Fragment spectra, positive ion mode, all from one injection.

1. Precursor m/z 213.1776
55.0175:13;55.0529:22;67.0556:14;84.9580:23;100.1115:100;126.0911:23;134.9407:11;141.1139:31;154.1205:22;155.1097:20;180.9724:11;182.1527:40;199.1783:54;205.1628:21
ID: Formula: undetermined. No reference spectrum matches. tR 573 s.

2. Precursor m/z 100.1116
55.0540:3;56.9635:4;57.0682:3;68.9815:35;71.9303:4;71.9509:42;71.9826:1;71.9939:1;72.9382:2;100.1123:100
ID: Composition C6H14N+; not identified further. tR 576 s.

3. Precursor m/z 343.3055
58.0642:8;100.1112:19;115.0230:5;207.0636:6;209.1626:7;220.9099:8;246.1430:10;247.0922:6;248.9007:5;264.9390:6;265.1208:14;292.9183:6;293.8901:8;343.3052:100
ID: Formula: undetermined. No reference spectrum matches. tR 577 s.

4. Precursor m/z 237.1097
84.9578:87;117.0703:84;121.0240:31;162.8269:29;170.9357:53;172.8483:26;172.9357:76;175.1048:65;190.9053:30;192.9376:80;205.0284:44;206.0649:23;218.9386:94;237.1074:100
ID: Formula: undetermined. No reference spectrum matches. tR 588 s.

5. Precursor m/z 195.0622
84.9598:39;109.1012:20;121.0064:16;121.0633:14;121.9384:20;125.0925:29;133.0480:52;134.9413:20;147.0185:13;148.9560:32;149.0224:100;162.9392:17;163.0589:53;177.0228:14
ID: Tentative composition C8H12NaO4+. Possibly formed in the source. Much of the strong signal is not assigned to this ion. tR 605 s.

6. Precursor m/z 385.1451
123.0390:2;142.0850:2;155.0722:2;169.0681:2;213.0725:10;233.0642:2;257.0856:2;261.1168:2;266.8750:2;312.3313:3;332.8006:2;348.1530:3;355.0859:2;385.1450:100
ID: Formula: undetermined. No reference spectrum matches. tR 612 s.

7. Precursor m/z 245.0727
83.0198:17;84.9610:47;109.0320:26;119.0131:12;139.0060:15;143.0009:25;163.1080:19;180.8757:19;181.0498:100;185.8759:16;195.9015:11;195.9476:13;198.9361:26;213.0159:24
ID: Precursor loses C6H10O5 to 83.0198. Formula: undetermined. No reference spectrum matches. tR 613 s.

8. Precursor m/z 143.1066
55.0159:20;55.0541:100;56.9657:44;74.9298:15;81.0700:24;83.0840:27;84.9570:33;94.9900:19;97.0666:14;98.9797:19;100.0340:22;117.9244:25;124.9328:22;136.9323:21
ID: Composition C8H15O2+; not identified further. Much of the strong signal is not assigned to this ion. tR 615 s.

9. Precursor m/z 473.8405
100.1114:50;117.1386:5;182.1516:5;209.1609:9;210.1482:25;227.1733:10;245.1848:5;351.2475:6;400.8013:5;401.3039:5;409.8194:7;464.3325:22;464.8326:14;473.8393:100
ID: Formula: undetermined. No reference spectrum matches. tR 619 s.

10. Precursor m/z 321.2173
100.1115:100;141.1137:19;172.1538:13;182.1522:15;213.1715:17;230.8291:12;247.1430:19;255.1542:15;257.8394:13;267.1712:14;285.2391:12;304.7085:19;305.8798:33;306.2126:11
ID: Precursor loses HCl to 285.2391. Formula: undetermined. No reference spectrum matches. tR 620 s.

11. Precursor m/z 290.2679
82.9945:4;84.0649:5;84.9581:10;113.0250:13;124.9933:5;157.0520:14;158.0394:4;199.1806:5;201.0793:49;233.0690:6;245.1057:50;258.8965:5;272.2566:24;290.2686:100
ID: Tentative composition C16H36NO3+. A better scan would help confirm this. tR 630 s.

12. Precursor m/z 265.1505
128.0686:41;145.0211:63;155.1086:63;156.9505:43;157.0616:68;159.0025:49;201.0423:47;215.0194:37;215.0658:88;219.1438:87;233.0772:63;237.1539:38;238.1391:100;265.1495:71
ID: Precursor loses HCN to 238.1391, CH2O2 to 219.1438. Formula: undetermined. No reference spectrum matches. tR 632 s.

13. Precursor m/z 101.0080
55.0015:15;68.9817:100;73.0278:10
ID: Reads as inorganic or metal-containing ion. tR 642 s.

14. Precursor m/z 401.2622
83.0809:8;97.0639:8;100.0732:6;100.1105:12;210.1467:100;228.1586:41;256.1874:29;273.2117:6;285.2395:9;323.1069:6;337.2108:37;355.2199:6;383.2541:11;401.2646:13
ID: Candidate ion formulas, none certain: C20H37N2O6+ (score 0.80, explains 60%). The first would be C20H36N2O6 as [M+H]+. If C20H37N2O6+: fragments: 383.2541 C20H35N2O5+, 355.2199 C18H31N2O5+, 337.2108 C18H29N2O4+, 285.2395 C17H33O3+, 228.1586 C12H22NO3+, 210.1467 C12H20NO2+, 97.0639 C6H9O+. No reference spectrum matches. tR 661 s.

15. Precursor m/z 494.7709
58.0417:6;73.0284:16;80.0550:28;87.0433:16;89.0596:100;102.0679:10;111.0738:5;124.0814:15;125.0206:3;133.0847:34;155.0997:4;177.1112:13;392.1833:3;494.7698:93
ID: Formula: undetermined. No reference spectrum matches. tR 662 s.

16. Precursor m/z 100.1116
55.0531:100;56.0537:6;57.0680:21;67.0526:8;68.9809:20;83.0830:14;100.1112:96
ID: Composition C6H14N+; not identified further. Likely class: Organonitrogen compounds. A better scan would help confirm this. tR 667 s.
Peak assignments: 100.1112 precursor | 55.0531 C4H7+ (loss of C2H7N)

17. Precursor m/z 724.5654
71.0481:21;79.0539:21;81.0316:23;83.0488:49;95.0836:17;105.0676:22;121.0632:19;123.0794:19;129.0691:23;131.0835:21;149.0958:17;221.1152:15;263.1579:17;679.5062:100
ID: Precursor loses C2H7N to 679.5062. Candidate ion formulas, none certain: C40H79NNaO8+ (score 0.10, explains 92%). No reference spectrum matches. tR 676 s.

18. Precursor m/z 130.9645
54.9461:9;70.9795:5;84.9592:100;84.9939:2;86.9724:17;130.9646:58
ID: Reads as inorganic or metal-containing ion. tR 689 s.

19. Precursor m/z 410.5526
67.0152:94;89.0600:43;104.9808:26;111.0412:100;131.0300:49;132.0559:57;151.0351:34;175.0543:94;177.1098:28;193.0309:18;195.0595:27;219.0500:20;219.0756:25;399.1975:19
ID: Formula: undetermined. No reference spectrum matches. tR 692 s.

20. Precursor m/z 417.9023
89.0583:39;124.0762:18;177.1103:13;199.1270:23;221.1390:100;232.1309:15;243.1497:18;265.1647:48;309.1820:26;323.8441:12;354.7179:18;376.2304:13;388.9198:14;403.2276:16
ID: Formula: undetermined. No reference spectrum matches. tR 701 s.

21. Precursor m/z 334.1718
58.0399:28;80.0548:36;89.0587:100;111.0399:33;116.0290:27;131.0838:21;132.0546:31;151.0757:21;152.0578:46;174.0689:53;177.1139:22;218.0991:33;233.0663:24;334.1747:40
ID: Formula: undetermined. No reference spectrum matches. tR 708 s.

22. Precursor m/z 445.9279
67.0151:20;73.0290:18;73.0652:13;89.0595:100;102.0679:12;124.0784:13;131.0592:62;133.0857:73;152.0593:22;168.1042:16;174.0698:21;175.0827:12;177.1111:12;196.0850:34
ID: Formula: undetermined. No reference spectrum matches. tR 712 s.

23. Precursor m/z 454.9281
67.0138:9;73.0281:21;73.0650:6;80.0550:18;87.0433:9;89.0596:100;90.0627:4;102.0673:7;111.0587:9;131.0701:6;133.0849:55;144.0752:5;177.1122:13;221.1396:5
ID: Candidate ion formulas, none certain: C11H15BrCl2KN4O4+ (score 0.34, explains 64%). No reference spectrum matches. tR 713 s.

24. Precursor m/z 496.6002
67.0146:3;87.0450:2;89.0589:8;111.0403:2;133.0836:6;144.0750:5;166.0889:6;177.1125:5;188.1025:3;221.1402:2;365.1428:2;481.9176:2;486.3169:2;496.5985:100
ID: Formula: undetermined. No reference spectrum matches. tR 723 s.

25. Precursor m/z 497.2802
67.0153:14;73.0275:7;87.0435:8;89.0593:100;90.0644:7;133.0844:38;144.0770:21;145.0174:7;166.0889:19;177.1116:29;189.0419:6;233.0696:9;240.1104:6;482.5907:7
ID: Formula: undetermined. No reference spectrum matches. tR 726 s.

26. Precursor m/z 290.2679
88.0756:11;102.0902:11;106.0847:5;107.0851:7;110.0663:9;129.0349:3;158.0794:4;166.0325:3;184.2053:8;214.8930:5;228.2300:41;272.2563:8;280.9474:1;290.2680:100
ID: [M+H]+ of C16H35NO3; a weak lead is 2-[decyl-[2-(2-hydroxyethoxy)ethyl]amino]ethanol, CCCCCCCCCCN(CCO)CCOCCO or something close to it. Likely class: Organonitrogen compounds. tR 740 s.
Chance of each structure for C16H35NO3 [M+H]+: 0.67 2-[decyl-[2-(2-hydroxyethoxy)ethyl]amino]ethanol, CCCCCCCCCCN(CCO)CCOCCO | 0.33 none of these
Peak assignments: 290.2680 precursor | 272.2563 C16H34NO2+ (loss of H2O) | 228.2300 C14H30NO+ (loss of C2H6O2) | 184.2053 C12H26N+ (loss of C4H10O3) | 107.0851 C8H11+ (loss of C8H25NO3) | 106.0847 C4H12NO2+ (loss of C12H24O) | 102.0902 C5H12NO+ (loss of C11H24O2) | 88.0756 C4H10NO+

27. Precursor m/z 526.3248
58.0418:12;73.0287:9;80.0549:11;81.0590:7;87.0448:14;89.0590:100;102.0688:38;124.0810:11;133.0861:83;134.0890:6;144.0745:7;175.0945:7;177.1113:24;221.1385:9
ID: Formula: undetermined. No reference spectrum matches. tR 743 s.

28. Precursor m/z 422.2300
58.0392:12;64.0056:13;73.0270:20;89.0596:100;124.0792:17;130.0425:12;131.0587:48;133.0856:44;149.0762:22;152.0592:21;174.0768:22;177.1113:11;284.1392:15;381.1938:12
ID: Formula: undetermined. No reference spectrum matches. tR 744 s.

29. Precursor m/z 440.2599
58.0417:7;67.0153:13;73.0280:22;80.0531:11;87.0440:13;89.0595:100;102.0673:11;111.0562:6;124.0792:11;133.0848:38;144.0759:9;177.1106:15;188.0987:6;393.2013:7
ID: Formula: undetermined. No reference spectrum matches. tR 752 s.

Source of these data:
Species: Mus musculus
Acquired on: 6545 Q-TOF LC/MS
Sample metadata: latitude and longitude as deposited: 40.00 N, 83.02 W; health: ARDS model; extract: chloroform-methanol-water (1:3:1); material: bronchoalveolar lavage fluid; treatment: sham (no EV treatment)
Data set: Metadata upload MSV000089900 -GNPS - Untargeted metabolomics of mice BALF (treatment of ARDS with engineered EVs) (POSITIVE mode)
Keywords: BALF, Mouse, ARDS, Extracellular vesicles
